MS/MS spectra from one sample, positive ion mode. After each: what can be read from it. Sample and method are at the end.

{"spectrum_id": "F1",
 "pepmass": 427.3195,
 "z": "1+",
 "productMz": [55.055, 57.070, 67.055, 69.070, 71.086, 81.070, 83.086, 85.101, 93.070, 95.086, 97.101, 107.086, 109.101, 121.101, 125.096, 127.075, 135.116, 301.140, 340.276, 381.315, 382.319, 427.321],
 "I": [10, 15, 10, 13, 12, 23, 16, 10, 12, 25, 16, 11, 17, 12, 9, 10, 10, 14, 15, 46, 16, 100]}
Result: Tentative composition C28H43O3+. This scan alone may not settle the call. Confidence 0.87. Observed at 5.1 min.
Annotated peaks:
55.055: C4H7+
57.070: C4H9+
67.055: C5H7+
69.070: C5H9+
71.086: C5H11+
81.070: C6H9+
83.086: C6H11+
85.101: C6H13+
93.070: C7H9+
95.086: C7H11+
97.101: C7H13+
107.086: C8H11+
109.101: C8H13+
121.101: C9H13+
127.075: C7H11O2+
135.116: C10H15+
340.276: C24H36O+•
381.315: C27H41O+ (loss of CH2O2)
427.321: C28H43O3+ precursor

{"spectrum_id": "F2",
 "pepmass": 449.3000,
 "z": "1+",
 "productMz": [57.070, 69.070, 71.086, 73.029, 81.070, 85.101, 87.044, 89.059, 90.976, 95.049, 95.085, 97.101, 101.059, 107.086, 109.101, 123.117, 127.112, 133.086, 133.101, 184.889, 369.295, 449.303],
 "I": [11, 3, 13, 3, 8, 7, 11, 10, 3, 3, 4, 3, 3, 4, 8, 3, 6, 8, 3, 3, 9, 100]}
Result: Tentative composition C28H42NaO3+. This scan alone may not settle the call. Confidence 0.73. Observed at 5.1 min.
Annotated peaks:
57.070: C4H9+
69.070: C5H9+
71.086: C5H11+
73.029: C3H5O2+
81.070: C6H9+
85.101: C6H13+
87.044: C4H7O2+
95.049: C6H7O+
95.085: C7H11+
97.101: C7H13+
101.059: C5H9O2+
107.086: C8H11+
109.101: C8H13+
123.117: C9H15+
127.112: C8H15O+
133.101: C10H13+
449.303: C28H42NaO3+ precursor

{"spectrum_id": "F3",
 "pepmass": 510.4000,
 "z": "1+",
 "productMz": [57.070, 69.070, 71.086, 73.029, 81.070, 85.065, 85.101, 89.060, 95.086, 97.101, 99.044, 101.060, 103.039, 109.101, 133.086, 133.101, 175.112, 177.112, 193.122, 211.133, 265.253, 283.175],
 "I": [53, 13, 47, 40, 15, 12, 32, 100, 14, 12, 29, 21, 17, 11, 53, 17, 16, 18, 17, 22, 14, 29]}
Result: Likely formula C26H52O8 ([M+NH4]+, ion C26H56NO8+). Confidence 0.88. Observed at 5.1 min.
Candidates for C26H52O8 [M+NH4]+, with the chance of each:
CCCCCCCCCCCCCC(=O)OCCOCCOCCOCCOCCOCCO 0.35
CCCCCCCCCCCCCOCCOCCOCCOCCOCCOCCC(=O)O 0.06
none of these 0.59
Annotated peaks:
57.070: C4H9+
69.070: C5H9+
71.086: C5H11+
73.029: C3H5O2+
81.070: C6H9+
85.065: C5H9O+
85.101: C6H13+
89.060: C4H9O2+
95.086: C7H11+
97.101: C7H13+
99.044: C5H7O2+
101.060: C5H9O2+
103.039: C4H7O3+
109.101: C8H13+
133.086: C6H13O3+
133.101: C10H13+
175.112: C12H15O+
177.112: C8H17O4+
193.122: C12H17O2+
211.133: C12H19O3+
265.253: C18H33O+
283.175: C12H27O7+

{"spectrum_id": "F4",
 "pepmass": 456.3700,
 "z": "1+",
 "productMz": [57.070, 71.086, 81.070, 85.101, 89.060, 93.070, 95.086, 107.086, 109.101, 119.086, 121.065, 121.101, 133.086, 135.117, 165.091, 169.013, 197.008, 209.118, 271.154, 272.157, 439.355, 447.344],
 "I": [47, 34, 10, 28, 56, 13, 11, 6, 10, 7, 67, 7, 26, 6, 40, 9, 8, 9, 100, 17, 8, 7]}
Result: Small ions: 135.117 C10H15+, 121.101 C9H13+, 119.086 C9H11+, 109.101 C8H13+, 107.086 C8H11+, 95.086 C7H11+, 93.070 C7H9+, 89.060 C4H9O2+, 85.101 C6H13+, 81.070 C6H9+, 71.086 C5H11+, 57.070 C4H9+. No formula scored well. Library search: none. Observed at 5.1 min.

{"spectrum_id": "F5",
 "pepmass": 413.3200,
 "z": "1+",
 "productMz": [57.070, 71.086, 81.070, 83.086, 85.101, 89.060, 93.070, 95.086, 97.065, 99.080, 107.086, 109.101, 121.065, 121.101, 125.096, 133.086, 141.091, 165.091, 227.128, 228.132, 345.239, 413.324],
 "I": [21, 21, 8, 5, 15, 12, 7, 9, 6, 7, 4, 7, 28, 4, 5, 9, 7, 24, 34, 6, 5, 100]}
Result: Small ions: 121.101 C9H13+, 109.101 C8H13+, 107.086 C8H11+, 95.086 C7H11+, 93.070 C7H9+, 89.060 C4H9O2+, 85.101 C6H13+, 83.086 C6H11+, 81.070 C6H9+, 71.086 C5H11+, 57.070 C4H9+. No formula scored well. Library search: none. Observed at 5.1 min.

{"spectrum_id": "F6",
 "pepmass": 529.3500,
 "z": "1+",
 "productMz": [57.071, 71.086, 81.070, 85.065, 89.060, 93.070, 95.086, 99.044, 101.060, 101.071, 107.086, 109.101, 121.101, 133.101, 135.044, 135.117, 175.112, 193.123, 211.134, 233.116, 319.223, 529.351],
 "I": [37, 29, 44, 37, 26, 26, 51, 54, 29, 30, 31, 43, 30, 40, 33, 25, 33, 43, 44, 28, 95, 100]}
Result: Likely formula C30H50O6 ([M+Na]+, ion C30H50NaO6+). Confidence 0.78. Observed at 5.1 min.
Annotated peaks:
57.071: C4H9+
71.086: C5H11+
81.070: C6H9+
85.065: C5H9O+
93.070: C7H9+
95.086: C7H11+
99.044: C5H7O2+
101.060: C5H9O2+
107.086: C8H11+
109.101: C8H13+
121.101: C9H13+
133.101: C10H13+
135.044: C8H7O2+
135.117: C10H15+
175.112: C12H15O+
193.123: C12H17O2+
211.134: C12H19O3+
233.116: C12H18NaO3+
319.223: C18H32NaO3+
529.351: C30H50NaO6+ precursor

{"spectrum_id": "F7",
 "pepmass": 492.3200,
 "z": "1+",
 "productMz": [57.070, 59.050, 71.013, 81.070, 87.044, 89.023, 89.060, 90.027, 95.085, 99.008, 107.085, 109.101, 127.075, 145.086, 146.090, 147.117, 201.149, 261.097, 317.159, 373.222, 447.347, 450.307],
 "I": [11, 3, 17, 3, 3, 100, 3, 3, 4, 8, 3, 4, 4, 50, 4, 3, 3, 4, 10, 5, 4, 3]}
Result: Tentative composition C24H46NO9+. This scan alone may not settle the call. Confidence 0.66. Observed at 5.1 min.
Annotated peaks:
57.070: C4H9+
71.013: C3H3O2+
89.023: C3H5O3+
99.008: C4H3O3+
109.101: C8H13+
145.086: C7H13O3+
261.097: C11H17O7+
317.159: C15H25O7+ (loss of C9H21NO2)
373.222: C19H33O7+ (loss of C5H13NO2)

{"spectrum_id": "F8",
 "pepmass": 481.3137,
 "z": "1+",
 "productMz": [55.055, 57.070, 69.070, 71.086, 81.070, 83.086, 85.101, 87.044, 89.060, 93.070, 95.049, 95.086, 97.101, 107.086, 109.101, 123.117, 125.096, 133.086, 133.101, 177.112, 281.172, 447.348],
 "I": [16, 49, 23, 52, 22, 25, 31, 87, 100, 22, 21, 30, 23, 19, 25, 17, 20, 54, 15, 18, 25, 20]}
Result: Likely formula C25H46O7 ([M+Na]+, ion C25H46NaO7+). This scan alone may not settle the call. Confidence 0.75. Observed at 5.1 min.
Annotated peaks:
55.055: C4H7+
57.070: C4H9+
69.070: C5H9+
71.086: C5H11+
81.070: C6H9+
83.086: C6H11+
85.101: C6H13+
87.044: C4H7O2+
93.070: C7H9+
95.049: C6H7O+
95.086: C7H11+
97.101: C7H13+
107.086: C8H11+
109.101: C8H13+
123.117: C9H15+
133.101: C10H13+
281.172: C14H26NaO4+

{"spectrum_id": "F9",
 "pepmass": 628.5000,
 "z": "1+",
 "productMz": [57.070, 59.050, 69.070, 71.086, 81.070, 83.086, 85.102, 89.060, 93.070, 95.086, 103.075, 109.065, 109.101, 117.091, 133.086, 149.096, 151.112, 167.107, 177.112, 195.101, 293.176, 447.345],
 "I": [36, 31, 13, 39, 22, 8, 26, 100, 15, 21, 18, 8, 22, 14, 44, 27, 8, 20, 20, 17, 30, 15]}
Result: Likely formula C32H66O10 ([M+NH4]+, ion C32H70NO10+). Confidence 0.83. Observed at 5.1 min.
Candidates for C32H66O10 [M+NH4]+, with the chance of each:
CCCCCCCCCCCCCCOCCOCCOCCOCCOCCOCCOCCOCCOCCO 0.30
CCCCCCCCCCCCOCC(CC)OCCOCCOCCOCCOCCOCCOCCOCCO 0.08
CCCCCCCCCCCCOCCCCOCCOCCOCCOCCOCCOCCOCCOCCO 0.04
none of these 0.58
Annotated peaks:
57.070: C4H9+
59.050: C3H7O+
69.070: C5H9+
71.086: C5H11+
81.070: C6H9+
83.086: C6H11+
85.102: C6H13+
89.060: C4H9O2+
93.070: C7H9+
95.086: C7H11+
103.075: C5H11O2+
109.065: C7H9O+
109.101: C8H13+
117.091: C6H13O2+
133.086: C6H13O3+
149.096: C10H13O+
151.112: C10H15O+
167.107: C10H15O2+
177.112: C8H17O4+
195.101: C11H15O3+
293.176: C17H25O4+

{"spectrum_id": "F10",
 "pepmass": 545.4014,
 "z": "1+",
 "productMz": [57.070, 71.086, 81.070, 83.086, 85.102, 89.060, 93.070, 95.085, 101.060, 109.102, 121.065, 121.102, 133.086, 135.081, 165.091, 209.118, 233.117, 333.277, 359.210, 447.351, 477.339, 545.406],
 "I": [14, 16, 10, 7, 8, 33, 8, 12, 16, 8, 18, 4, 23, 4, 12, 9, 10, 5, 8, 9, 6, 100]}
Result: Likely formula C28H58O8 ([M+Na]+, ion C28H58NaO8+). Another ion of the same compound would help confirm this. Confidence 0.78. Observed at 5.1 min.
Annotated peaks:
57.070: C4H9+
71.086: C5H11+
81.070: C6H9+
83.086: C6H11+
85.102: C6H13+
93.070: C7H9+
95.085: C7H11+
101.060: C5H9O2+
109.102: C8H13+
121.065: C8H9O+
121.102: C9H13+
135.081: C9H11O+
165.091: C10H13O2+
209.118: C12H17O3+
545.406: C28H58NaO8+ precursor

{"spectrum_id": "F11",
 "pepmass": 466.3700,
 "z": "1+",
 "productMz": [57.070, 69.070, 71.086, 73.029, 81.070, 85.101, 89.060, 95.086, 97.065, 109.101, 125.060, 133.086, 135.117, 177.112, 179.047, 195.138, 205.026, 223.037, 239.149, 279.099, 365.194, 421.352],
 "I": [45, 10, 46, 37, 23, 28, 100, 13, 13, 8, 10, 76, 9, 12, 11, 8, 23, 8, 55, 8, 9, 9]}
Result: Small ions: 135.117 C10H15+, 109.101 C8H13+, 95.086 C7H11+, 89.060 C4H9O2+, 85.101 C6H13+, 81.070 C6H9+, 73.029 C3H5O2+, 71.086 C5H11+, 69.070 C5H9+, 57.070 C4H9+. No formula scored well. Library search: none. Observed at 5.1 min.

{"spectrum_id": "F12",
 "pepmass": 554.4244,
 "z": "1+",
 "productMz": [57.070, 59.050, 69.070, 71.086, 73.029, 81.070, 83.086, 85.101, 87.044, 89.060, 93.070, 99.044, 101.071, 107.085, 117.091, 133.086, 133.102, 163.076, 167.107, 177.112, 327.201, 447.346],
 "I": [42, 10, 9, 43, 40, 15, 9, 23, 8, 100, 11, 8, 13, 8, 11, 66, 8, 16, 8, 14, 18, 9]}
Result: Likely formula C28H56O9 ([M+NH4]+, ion C28H60NO9+). This scan alone may not settle the call. Confidence 0.85. Observed at 5.1 min.
Candidates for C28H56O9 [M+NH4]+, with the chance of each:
CCCCCCCCCCCCCC(=O)OCCOCCOCCOCCOCCOCCOCCO 0.21
none of these 0.79
Annotated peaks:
57.070: C4H9+
59.050: C3H7O+
69.070: C5H9+
71.086: C5H11+
73.029: C3H5O2+
81.070: C6H9+
83.086: C6H11+
85.101: C6H13+
87.044: C4H7O2+
89.060: C4H9O2+
93.070: C7H9+
99.044: C5H7O2+
107.085: C8H11+
117.091: C6H13O2+
133.086: C6H13O3+
133.102: C10H13+
163.076: C10H11O2+
167.107: C10H15O2+
177.112: C8H17O4+
327.201: C14H31O8+

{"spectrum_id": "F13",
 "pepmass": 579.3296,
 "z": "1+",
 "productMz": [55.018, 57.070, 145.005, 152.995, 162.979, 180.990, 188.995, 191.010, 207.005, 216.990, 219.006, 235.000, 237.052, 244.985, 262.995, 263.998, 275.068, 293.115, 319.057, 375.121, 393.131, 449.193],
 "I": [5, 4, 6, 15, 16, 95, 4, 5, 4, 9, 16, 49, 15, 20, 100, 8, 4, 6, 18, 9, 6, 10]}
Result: Likely formula C28H51O10P ([M+H]+, ion C28H52O10P+). Confidence 0.86. Observed at 5.1 min.
Candidates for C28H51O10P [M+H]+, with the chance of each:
CCCCOC(=O)CC(C(=O)OCCCC)P(=O)(OCCCC)C(CC(=O)OCCCC)C(=O)OCCCC (in silico) 0.18
none of these 0.82
Annotated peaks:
55.018: C3H3O+
145.005: C5H6O3P+
152.995: C3H6O5P+
162.979: C4H4O5P+
180.990: C4H6O6P+
191.010: C6H8O5P+
216.990: C7H6O6P+
219.006: C7H8O6P+
235.000: C7H8O7P+
237.052: C8H14O6P+
244.985: C8H6O7P+
262.995: C8H8O8P+
293.115: C12H22O6P+
393.131: C16H26O9P+ (loss of C12H26O)
449.193: C20H34O9P+ (loss of C8H18O)

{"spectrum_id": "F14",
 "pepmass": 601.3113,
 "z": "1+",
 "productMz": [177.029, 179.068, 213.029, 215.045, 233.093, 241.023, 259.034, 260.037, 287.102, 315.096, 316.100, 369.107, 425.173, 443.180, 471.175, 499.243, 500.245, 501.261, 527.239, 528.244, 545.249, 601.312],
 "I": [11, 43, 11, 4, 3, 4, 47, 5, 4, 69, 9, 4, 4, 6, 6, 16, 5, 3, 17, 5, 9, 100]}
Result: Likely formula C28H51O10P ([M+Na]+, ion C28H51NaO10P+). Confidence 0.83. Observed at 5.1 min.
Annotated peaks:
177.029: C4H11NaO4P+
179.068: C8H12NaO3+
213.029: C7H11NaO4P+
215.045: C7H13NaO4P+
241.023: C8H11NaO5P+
259.034: C8H13NaO6P+
287.102: C11H21NaO5P+
315.096: C12H21NaO6P+
369.107: C15H23NaO7P+
425.173: C19H31NaO7P+ (loss of C9H20O3)
443.180: C19H33NaO8P+ (loss of C9H18O2)
471.175: C20H33NaO9P+ (loss of C8H18O)
527.239: C24H41NaO9P+ (loss of C4H10O)
545.249: C24H43NaO10P+ (loss of C4H8)
601.312: C28H51NaO10P+ precursor

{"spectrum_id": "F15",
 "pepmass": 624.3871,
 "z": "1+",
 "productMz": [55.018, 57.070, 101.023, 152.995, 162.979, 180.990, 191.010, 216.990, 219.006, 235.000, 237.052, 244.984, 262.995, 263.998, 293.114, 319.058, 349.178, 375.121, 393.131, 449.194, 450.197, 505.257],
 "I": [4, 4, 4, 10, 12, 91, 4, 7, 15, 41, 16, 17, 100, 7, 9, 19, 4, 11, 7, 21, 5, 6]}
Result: Tentative composition C30H59NO10P+. Confidence 0.67. Observed at 5.1 min.
Annotated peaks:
55.018: C3H3O+
152.995: C3H6O5P+
162.979: C4H4O5P+
180.990: C4H6O6P+
216.990: C7H6O6P+
219.006: C7H8O6P+
235.000: C7H8O7P+
237.052: C8H14O6P+
244.984: C8H6O7P+
262.995: C8H8O8P+
293.114: C12H22O6P+
319.058: C12H16O8P+

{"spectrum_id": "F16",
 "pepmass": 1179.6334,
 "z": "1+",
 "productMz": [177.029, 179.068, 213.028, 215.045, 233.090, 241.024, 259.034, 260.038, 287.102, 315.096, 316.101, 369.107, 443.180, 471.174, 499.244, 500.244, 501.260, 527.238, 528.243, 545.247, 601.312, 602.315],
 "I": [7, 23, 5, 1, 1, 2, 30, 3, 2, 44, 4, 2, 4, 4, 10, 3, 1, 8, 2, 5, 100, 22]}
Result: Ion formula C56H102NaO20P2+; adduct and structure open. Another ion of the same compound would help confirm this. Some main peaks are unassigned, so the spectrum may be mixed. Observed at 5.1 min.

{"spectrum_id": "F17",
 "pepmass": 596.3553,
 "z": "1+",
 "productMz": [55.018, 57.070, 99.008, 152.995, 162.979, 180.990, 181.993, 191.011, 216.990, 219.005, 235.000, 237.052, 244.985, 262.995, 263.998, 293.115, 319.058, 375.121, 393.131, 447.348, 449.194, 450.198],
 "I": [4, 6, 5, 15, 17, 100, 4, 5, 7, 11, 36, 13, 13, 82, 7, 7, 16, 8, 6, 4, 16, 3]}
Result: Tentative composition C28H55NO10P+. Confidence 0.64. Observed at 5.1 min.
Annotated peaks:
57.070: C4H9+
99.008: C4H3O3+
152.995: C3H6O5P+
162.979: C4H4O5P+
180.990: C4H6O6P+
191.011: C6H8O5P+
216.990: C7H6O6P+
219.005: C7H8O6P+
235.000: C7H8O7P+
237.052: C8H14O6P+
244.985: C8H6O7P+
262.995: C8H8O8P+
293.115: C12H22O6P+
319.058: C12H16O8P+

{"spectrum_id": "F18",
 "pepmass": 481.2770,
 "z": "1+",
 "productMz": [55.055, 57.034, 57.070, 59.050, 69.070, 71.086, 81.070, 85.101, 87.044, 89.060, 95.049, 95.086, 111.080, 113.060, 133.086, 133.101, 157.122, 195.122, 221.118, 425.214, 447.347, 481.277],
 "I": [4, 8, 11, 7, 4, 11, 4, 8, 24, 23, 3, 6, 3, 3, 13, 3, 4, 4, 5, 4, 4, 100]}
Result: Likely formula C24H42O8 ([M+Na]+, ion C24H42NaO8+). Class: Carboxylic acids and derivatives. Another ion of the same compound would help confirm this. Confidence 0.90. Observed at 5.1 min.
Annotated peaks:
55.055: C4H7+
57.034: C3H5O+
57.070: C4H9+
59.050: C3H7O+
69.070: C5H9+
71.086: C5H11+
81.070: C6H9+
85.101: C6H13+
87.044: C4H7O2+
89.060: C4H9O2+
95.049: C6H7O+
95.086: C7H11+
111.080: C7H11O+
113.060: C6H9O2+
133.086: C6H13O3+
133.101: C10H13+
157.122: C9H17O2+
195.122: C8H19O5+
221.118: C13H17O3+
425.214: C20H34NaO8+ (loss of C4H8)
481.277: C24H42NaO8+ precursor

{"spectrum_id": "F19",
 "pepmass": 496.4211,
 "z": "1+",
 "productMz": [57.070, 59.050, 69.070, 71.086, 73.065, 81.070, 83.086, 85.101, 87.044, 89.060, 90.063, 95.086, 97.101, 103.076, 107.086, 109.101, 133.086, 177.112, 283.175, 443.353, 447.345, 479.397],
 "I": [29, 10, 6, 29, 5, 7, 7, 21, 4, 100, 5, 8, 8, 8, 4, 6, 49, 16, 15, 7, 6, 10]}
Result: Tentatively 3,6,9,12,15,18-Hexaoxadotriacontan-1-ol, CCCCCCCCCCCCCCOCCOCCOCCOCCOCCOCCO or a related isomer (C26H54O7, [M+NH4]+). Confidence 0.56. Observed at 5.1 min.
Candidates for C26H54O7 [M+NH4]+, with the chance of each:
3,6,9,12,15,18-Hexaoxadotriacontan-1-ol, CCCCCCCCCCCCCCOCCOCCOCCOCCOCCOCCO 0.56
none of these 0.44
Annotated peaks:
57.070: C4H9+
59.050: C3H7O+
69.070: C5H9+
71.086: C5H11+
73.065: C4H9O+
81.070: C6H9+
83.086: C6H11+
85.101: C6H13+
87.044: C4H7O2+
95.086: C7H11+
97.101: C7H13+
103.076: C5H11O2+
107.086: C8H11+
109.101: C8H13+
283.175: C12H27O7+
479.397: C26H55O7+ (loss of NH3)

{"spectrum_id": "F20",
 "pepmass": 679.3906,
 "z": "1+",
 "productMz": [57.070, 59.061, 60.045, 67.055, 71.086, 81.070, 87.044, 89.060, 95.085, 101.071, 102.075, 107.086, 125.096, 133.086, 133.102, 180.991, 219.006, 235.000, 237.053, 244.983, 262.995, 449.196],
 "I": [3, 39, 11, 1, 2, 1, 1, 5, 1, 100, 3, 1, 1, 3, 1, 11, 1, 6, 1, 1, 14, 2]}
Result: Small ions: 101.071 C4H9N2O+, 89.060 C4H9O2+, 60.045 C2H6NO+, 59.061 C2H7N2+. No formula scored well. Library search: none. Observed at 5.1 min.

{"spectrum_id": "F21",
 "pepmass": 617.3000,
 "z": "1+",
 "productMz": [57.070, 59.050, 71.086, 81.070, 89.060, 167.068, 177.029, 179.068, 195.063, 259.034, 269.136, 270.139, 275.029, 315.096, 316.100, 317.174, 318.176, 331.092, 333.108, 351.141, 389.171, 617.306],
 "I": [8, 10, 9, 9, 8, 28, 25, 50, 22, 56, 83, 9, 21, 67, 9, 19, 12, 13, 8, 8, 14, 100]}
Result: Small ions: 89.060 C4H9O2+, 81.070 C6H9+, 71.086 C5H11+, 59.050 C3H7O+, 57.070 C4H9+. No formula scored well. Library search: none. Observed at 5.2 min.

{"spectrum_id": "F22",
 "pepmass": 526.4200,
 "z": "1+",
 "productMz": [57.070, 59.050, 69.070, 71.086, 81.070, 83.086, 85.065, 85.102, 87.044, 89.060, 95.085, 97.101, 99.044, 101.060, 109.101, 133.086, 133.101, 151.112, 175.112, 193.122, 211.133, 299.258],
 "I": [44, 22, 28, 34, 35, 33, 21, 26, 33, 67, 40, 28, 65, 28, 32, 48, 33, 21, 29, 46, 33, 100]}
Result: Small ions: 133.101 C10H13+, 109.101 C8H13+, 97.101 C7H13+, 95.085 C7H11+, 89.060 C4H9O2+, 87.044 C4H7O2+, 85.102 C6H13+, 85.065 C5H9O+, 83.086 C6H11+, 81.070 C6H9+, 71.086 C5H11+, 69.070 C5H9+, 59.050 C3H7O+, 57.070 C4H9+. No formula scored well. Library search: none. Observed at 5.2 min.

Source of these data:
Sample origin: Homo sapiens
Acquired on: Q Exactive
Sample: method: C18 reverse phase, positive ESI, Q Exactive; material: arm skin swab; extract: ethanol-water (9:1)
